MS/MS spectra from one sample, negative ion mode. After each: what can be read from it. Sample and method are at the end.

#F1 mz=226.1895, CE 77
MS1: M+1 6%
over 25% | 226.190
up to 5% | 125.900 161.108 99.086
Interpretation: Ion formula C14H25O2-; adduct and structure open. What was isolated is the M+1 isotope of that ion. Observed at 0.8 min.

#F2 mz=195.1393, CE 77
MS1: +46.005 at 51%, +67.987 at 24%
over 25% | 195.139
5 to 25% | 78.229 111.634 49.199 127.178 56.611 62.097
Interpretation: Ion formula C12H19O2-; adduct and structure open. This scan alone may not settle the call. Observed at 0.9 min.

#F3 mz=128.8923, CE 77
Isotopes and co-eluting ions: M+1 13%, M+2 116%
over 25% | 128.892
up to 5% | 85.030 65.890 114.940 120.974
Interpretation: Reads as inorganic or metal-containing ion. Observed at 8.0 min.

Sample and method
Source: Escherichia coli
Acquired on: Thermo Orbitrap Exploris 240
Run details: treatment: untreated growth control; strain: clinical isolate; material: bacterial cell pellet; time: 0 h
Dataset: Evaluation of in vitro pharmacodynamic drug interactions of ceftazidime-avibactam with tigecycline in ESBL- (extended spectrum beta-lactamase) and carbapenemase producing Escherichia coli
